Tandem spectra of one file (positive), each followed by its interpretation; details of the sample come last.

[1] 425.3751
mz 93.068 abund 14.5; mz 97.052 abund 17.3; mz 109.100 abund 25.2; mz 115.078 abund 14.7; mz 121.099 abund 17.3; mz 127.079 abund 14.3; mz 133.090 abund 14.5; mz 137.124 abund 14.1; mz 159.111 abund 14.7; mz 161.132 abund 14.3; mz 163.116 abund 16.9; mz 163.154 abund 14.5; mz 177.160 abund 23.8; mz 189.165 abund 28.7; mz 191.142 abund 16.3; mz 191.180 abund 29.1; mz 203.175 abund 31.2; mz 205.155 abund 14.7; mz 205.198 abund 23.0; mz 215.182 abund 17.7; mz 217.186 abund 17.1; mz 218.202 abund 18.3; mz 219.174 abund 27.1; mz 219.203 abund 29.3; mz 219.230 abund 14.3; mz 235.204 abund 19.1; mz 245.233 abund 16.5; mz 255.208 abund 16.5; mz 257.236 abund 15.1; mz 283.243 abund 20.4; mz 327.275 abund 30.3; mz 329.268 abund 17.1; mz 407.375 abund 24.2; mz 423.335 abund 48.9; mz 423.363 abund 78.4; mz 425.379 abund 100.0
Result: Ion formula probably C30H49O+. tR 8.3 min.

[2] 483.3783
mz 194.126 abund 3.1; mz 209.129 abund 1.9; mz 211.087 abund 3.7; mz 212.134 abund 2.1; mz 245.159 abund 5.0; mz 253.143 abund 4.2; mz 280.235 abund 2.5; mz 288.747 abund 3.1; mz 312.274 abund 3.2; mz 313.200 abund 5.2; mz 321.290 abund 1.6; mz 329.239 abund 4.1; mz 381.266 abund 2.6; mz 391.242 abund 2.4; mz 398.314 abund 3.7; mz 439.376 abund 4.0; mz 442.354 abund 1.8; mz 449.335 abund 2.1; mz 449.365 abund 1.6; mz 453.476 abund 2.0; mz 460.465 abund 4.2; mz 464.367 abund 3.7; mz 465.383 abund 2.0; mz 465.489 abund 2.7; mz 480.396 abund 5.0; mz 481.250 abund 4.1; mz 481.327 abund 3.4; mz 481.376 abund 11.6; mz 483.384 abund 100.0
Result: Ion formula probably C30H52NaO3+. This ion alone may not settle the call. tR 8.4 min.

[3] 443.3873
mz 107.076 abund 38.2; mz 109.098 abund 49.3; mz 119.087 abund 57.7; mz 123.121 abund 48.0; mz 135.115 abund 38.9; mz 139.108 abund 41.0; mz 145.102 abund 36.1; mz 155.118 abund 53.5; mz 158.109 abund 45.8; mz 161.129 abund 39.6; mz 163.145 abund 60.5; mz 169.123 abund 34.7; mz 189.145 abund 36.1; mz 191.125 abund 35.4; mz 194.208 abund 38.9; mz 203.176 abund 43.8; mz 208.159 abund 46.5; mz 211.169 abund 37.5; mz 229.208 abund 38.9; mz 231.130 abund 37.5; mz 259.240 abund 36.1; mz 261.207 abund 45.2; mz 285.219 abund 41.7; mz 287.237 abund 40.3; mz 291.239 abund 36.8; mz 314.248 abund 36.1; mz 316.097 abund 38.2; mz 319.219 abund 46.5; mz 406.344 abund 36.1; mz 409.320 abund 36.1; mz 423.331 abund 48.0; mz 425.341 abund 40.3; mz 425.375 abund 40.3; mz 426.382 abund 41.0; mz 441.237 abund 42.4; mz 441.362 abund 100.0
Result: Ion formula probably C30H51O2+. Some main peaks are unassigned, so the spectrum may be mixed. tR 8.4 min.

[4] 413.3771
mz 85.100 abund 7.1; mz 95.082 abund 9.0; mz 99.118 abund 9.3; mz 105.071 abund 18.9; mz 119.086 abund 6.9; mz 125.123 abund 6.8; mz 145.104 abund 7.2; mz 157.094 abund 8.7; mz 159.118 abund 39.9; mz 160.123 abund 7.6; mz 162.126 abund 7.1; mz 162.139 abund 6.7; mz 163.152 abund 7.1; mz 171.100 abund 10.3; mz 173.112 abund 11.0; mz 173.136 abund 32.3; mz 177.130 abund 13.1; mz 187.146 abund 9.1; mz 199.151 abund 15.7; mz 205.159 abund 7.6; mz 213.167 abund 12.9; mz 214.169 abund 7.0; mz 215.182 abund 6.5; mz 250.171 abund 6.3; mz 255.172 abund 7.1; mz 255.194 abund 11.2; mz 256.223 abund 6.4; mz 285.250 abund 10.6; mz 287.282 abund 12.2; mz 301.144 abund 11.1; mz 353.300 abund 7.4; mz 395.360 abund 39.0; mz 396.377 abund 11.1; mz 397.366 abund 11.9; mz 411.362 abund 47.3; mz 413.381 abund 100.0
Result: Ion formula probably C29H49O+. tR 8.4 min.

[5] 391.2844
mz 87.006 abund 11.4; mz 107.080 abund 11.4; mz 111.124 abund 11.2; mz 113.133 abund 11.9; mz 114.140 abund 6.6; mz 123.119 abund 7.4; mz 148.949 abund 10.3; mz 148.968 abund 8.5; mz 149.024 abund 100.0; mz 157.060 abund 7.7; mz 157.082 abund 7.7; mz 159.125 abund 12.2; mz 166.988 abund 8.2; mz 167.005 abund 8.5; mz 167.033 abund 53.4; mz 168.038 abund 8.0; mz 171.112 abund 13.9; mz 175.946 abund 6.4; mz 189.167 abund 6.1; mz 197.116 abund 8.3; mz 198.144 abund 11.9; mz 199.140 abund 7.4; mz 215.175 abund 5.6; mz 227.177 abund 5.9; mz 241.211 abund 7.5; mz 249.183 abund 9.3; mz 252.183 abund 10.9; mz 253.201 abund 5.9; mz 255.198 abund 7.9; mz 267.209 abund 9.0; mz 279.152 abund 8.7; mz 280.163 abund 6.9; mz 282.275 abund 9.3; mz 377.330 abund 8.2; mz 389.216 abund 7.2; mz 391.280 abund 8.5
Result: Ion C24H39O4+, likely [M+H]+ of C24H38O4; structure open. (p = 0.80). tR 8.4 min.
Peak formulas, by exact mass: 391.280 C24H39O4+ (precursor); 255.198 C15H27O3+; 249.183 C16H25O2+; 227.177 C17H23+; 197.116 C11H17O3+; 167.033 C8H7O4+; 149.024 C8H5O3+; 113.133 C8H17+; 87.006 C3H3O3+

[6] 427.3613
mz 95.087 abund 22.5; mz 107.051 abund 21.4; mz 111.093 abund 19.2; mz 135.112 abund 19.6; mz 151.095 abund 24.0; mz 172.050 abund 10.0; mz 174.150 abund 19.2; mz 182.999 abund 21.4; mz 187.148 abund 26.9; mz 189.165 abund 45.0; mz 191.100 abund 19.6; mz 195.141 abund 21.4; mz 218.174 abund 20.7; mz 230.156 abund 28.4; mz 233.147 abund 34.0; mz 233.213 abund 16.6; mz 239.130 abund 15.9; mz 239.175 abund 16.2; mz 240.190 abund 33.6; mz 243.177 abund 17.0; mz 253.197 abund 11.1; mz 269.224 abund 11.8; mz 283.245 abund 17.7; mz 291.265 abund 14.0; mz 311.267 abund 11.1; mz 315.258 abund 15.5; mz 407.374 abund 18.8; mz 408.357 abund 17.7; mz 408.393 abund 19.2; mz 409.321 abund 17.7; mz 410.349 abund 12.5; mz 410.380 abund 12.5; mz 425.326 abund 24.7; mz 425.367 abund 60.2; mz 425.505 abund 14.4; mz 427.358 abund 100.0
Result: Low-mass fragments fit 111.093 C6H11N2+, 95.087 C7H11+. tR 8.5 min.

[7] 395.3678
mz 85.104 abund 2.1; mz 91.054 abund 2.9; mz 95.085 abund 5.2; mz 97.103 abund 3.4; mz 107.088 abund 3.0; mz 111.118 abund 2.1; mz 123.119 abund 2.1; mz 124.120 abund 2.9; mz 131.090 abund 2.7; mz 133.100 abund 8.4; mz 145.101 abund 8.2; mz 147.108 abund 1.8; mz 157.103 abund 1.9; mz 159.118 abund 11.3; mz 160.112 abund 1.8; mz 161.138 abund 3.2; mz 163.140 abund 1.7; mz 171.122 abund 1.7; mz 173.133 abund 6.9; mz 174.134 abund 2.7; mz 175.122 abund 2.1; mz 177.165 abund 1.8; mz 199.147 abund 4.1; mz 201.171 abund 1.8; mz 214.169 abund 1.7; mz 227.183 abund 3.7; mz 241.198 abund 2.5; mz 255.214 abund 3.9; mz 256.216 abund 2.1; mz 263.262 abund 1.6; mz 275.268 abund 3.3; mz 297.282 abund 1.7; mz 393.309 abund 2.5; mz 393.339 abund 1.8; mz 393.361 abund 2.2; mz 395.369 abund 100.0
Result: Ion formula probably C29H47+. (p = 0.58). tR 8.5 min.
Ranked candidates: Ikshusterol, CCC(CCC(C)C1CCC2C3C(O)C=C4CC(O)CCC4(C)C3CCC12C)C(C)C as [M+H-2H2O]+, p=0.12; CCC(CCC(C)C1CCC2C3C=CC4=CC=CCC4(C)C3CCC12C)C(C)C as [M+H]+, p=0.07; CCC(C=CC(C)C1CCC2C3CC=C4CC=CCC4(C)C3CCC12C)C(C)C as [M+H]+, p=0.06; not listed, p=0.75
Peak formulas, by exact mass: 255.214 C19H27+; 199.147 C15H19+; 177.165 C13H21+; 173.133 C13H17+; 159.118 C12H15+; 157.103 C12H13+; 145.101 C11H13+; 133.100 C10H13+; 111.118 C8H15+; 97.103 C7H13+; 95.085 C7H11+; 91.054 C7H7+

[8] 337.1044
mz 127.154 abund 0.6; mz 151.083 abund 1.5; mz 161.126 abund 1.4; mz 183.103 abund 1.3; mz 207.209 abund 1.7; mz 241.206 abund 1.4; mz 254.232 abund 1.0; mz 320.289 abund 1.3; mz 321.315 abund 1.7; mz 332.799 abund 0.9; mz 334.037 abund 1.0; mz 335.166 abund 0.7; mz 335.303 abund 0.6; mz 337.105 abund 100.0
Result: The ion is C18H18NaO5+. This ion alone may not settle the call. tR 8.5 min.

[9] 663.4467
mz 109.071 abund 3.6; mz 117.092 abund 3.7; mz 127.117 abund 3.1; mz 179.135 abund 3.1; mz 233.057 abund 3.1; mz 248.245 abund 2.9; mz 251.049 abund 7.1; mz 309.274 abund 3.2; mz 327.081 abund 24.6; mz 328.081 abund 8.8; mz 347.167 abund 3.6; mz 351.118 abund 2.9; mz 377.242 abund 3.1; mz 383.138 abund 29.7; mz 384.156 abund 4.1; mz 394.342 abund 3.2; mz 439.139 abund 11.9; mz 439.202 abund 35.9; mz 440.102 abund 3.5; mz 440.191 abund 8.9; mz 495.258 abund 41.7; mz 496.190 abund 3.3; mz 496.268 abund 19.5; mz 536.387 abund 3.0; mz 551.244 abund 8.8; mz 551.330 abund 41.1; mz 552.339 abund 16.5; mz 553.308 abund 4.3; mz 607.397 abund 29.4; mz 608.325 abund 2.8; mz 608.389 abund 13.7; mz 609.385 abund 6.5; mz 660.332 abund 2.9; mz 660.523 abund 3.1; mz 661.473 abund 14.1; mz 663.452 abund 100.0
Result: [M+H]+ of C42H63O4P, probably Tris(2,4-di-tert-butylphenyl)phosphate, CC(C)(C)c1ccc(OP(=O)(Oc2ccc(C(C)(C)C)cc2C(C)(C)C)Oc2ccc(C(C)(C)C)cc2C(C)(C)C)c(C(C)(C)C)c1. Likely class: Organic phosphoric acids and derivatives. (p = 0.76). tR 8.6 min.
Ranked candidates for C42H63O4P [M+H]+: Tris(2,4-di-tert-butylphenyl)phosphate, CC(C)(C)c1ccc(OP(=O)(Oc2ccc(C(C)(C)C)cc2C(C)(C)C)Oc2ccc(C(C)(C)C)cc2C(C)(C)C)c(C(C)(C)C)c1, p=0.76; not listed, p=0.24
Peak formulas, by exact mass: 663.452 C42H64O4P+ (precursor); 607.397 C38H56O4P+ (C4H8 lost); 551.330 C34H48O4P+; 439.202 C26H32O4P+; 383.138 C22H24O4P+

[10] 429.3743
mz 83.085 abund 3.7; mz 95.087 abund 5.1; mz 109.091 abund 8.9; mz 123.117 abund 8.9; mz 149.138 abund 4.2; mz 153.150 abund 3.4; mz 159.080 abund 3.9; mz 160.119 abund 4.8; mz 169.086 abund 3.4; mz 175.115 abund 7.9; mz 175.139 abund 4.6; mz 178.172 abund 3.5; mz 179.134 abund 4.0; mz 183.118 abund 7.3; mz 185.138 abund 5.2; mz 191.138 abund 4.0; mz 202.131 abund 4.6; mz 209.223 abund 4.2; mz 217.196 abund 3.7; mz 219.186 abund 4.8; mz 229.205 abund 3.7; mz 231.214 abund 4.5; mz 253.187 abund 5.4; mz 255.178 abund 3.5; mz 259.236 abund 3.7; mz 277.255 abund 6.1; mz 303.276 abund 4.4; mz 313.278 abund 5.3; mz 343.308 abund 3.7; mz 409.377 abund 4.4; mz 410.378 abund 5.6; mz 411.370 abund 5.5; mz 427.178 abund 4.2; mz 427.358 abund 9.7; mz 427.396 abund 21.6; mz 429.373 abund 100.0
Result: Ion formula probably C29H49O2+. A better scan would help confirm this. tR 8.7 min.

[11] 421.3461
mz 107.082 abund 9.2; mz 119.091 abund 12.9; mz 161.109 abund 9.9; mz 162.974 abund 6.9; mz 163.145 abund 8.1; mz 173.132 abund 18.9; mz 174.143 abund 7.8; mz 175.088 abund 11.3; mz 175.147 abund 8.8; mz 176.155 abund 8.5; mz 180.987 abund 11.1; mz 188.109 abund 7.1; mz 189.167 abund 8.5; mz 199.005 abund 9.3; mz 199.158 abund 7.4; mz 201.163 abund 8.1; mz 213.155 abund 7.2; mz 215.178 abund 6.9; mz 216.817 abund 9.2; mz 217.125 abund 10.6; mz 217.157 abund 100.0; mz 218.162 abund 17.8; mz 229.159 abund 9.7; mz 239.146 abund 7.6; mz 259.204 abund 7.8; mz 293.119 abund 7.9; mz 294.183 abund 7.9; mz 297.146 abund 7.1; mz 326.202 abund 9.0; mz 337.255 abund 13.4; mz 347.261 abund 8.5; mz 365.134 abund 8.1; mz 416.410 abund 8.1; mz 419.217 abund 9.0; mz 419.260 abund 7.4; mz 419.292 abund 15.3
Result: Ion formula probably C30H45O+. A better scan would help confirm this. (p = 0.80). tR 8.7 min.
Peak formulas, by exact mass: 337.255 C24H33O+ (C6H12 lost); 259.204 C18H27O+; 239.146 C17H19O+; 229.159 C16H21O+; 217.157 C15H21O+; 215.178 C16H23+; 201.163 C15H21+; 175.147 C13H19+; 173.132 C13H17+

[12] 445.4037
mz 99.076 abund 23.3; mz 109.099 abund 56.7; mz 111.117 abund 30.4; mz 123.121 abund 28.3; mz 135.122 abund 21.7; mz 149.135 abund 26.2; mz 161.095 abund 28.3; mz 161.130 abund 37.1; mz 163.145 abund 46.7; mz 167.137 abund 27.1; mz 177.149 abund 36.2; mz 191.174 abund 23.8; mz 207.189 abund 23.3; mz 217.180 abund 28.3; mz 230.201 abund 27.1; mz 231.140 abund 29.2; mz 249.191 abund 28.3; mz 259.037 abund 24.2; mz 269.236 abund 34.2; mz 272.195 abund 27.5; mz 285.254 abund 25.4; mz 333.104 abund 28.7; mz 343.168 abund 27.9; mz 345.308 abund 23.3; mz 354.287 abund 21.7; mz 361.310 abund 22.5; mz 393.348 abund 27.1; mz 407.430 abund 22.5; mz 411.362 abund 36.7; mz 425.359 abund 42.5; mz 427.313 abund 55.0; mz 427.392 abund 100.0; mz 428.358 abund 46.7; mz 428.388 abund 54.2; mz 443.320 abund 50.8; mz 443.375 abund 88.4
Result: Ion formula probably C30H53O2+. Some main peaks are unassigned, so the spectrum may be mixed. tR 8.7 min.

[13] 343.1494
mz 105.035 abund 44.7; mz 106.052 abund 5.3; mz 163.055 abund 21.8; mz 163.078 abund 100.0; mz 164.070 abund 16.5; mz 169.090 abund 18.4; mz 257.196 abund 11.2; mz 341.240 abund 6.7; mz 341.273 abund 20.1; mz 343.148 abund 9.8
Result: Ion formula probably C20H23O5+. A better scan would help confirm this. Some main peaks are unassigned, so the spectrum may be mixed. tR 8.7 min.

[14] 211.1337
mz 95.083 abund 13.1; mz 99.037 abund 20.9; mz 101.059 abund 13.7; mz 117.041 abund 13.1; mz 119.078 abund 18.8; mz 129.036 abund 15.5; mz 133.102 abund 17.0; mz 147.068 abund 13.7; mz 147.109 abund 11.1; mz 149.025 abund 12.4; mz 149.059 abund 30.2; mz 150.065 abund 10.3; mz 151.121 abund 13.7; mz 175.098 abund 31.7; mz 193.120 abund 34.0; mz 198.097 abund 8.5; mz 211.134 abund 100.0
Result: Ion formula probably C12H19O3+. A better scan would help confirm this. tR 8.8 min.

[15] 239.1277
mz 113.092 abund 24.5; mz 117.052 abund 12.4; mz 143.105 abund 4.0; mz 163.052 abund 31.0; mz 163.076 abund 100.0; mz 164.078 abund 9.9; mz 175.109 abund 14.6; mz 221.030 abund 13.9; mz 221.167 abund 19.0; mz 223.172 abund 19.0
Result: The ion is C13H19O4+. A better scan would help confirm this. tR 8.8 min.

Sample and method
Source given for the study: environmental samples
MS platform: maXis
Study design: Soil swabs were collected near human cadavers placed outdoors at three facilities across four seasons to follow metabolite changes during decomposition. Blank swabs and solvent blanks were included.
Setting: semi-arid steppe facility
Material: soil swab near human cadaver
Treatment: cadaver decomposition
Method: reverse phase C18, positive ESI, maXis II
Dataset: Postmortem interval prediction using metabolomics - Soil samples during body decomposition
